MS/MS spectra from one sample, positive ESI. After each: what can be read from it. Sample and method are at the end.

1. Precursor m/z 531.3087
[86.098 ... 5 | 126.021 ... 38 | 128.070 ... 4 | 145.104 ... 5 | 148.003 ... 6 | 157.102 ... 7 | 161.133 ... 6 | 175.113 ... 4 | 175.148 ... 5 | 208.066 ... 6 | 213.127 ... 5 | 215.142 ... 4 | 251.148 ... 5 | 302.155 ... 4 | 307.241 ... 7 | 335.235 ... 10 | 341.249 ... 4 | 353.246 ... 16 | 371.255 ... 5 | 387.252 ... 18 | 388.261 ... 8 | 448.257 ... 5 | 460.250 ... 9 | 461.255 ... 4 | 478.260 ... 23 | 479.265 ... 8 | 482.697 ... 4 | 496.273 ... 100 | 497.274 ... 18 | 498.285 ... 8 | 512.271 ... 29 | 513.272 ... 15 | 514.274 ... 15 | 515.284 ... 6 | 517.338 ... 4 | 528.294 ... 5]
Ion C26H47N2O7S+, likely [M+NH4]+ of C26H43NO7S; structure open. Elutes at 5.6 min.

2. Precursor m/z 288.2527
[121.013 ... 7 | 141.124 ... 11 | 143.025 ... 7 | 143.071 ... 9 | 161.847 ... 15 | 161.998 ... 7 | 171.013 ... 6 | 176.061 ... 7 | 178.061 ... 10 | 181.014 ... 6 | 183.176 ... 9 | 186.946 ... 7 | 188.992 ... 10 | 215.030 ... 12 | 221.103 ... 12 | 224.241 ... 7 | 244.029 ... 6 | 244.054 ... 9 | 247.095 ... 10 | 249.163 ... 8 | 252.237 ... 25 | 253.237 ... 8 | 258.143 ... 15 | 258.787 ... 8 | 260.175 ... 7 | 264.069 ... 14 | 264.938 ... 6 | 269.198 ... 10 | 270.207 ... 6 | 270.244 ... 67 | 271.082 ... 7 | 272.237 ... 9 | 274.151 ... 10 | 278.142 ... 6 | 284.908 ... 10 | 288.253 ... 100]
Tentative composition C16H34NO3+. Elutes at 5.8 min.

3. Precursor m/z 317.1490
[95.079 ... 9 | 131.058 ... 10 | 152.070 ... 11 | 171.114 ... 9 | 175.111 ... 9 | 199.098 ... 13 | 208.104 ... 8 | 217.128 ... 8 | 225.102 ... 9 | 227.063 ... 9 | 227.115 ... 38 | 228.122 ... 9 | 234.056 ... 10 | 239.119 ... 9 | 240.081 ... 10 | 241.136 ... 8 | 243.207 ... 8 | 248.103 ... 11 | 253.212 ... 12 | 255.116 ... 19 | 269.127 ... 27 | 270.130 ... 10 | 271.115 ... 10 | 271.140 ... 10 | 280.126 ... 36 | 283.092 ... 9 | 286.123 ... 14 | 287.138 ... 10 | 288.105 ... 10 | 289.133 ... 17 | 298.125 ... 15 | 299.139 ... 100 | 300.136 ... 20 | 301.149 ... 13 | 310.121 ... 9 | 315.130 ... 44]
Ion C17H21N2O4+, likely [M+H]+ of C17H20N2O4; structure open. Elutes at 5.8 min.

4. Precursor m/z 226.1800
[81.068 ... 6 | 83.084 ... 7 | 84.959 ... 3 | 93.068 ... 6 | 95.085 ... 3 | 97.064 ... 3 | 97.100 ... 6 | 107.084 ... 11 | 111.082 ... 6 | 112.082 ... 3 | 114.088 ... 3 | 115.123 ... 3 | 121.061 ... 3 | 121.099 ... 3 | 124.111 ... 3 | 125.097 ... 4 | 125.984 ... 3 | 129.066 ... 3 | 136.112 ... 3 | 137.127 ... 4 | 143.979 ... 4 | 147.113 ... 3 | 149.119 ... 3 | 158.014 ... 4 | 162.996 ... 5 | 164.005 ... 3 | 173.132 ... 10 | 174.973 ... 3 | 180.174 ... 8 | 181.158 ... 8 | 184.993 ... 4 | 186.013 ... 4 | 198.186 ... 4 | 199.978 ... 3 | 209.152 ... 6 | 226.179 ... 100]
Composition C13H24NO2+; not identified further. Elutes at 6.0 min.

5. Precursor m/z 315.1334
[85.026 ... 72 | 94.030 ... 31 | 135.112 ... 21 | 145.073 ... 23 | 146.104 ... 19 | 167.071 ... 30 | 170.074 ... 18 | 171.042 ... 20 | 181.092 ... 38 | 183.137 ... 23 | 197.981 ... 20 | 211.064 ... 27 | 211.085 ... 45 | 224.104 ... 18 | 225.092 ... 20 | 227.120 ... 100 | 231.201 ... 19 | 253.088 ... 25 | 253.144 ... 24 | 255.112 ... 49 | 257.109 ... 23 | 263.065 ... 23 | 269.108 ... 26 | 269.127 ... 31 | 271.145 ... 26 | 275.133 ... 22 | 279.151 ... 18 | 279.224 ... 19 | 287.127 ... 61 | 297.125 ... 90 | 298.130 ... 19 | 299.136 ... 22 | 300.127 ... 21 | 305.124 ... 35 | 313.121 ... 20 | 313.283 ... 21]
Ion C17H19N2O4+, likely [M+H]+ of C17H18N2O4; structure open. Elutes at 6.0 min.

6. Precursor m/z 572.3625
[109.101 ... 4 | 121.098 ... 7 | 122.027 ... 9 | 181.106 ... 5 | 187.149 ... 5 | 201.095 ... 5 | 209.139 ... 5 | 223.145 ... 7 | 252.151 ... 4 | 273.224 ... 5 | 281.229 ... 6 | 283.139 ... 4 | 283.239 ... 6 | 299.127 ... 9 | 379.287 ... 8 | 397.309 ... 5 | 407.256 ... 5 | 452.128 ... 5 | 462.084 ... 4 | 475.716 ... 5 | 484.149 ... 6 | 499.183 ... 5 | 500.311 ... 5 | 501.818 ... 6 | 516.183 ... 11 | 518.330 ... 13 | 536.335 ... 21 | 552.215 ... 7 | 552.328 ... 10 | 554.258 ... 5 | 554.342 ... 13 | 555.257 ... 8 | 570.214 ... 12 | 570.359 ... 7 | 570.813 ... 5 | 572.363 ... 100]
Mass differences fit 3 H2O to 518.330. Small ions: 109.101 C8H13+. No formula scored well. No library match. Elutes at 6.0 min.

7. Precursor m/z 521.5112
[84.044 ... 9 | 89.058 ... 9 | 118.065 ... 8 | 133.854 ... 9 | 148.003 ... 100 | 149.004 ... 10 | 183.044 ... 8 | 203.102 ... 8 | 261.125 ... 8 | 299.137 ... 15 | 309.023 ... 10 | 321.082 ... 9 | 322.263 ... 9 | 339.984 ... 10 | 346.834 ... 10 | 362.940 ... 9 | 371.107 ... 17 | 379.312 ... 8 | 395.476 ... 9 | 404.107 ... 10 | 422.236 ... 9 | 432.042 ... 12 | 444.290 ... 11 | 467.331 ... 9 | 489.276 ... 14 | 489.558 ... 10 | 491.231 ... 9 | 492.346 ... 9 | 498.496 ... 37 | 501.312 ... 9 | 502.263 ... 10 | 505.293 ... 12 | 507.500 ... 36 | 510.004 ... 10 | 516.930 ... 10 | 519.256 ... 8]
Small ions: 118.065 C8H8N+, 84.044 C4H6NO+. No formula scored well. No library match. Elutes at 6.1 min.

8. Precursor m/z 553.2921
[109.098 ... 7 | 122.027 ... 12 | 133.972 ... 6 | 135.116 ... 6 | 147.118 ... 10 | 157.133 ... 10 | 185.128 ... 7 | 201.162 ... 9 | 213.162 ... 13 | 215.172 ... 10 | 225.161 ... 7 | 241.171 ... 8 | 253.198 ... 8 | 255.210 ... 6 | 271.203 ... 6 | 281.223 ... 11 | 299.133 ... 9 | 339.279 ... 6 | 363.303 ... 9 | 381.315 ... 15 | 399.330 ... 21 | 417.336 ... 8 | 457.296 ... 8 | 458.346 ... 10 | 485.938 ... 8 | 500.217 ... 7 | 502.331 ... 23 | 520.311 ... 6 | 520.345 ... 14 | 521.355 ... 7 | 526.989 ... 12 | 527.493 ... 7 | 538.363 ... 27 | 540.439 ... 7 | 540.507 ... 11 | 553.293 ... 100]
Small ions: 157.133 C8H17N2O+, 135.116 C10H15+. No formula scored well. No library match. Elutes at 6.3 min.

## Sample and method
Sample origin: Mus musculus
Mass spectrometer: maXis
Study: CalTech murine model autism study
Repository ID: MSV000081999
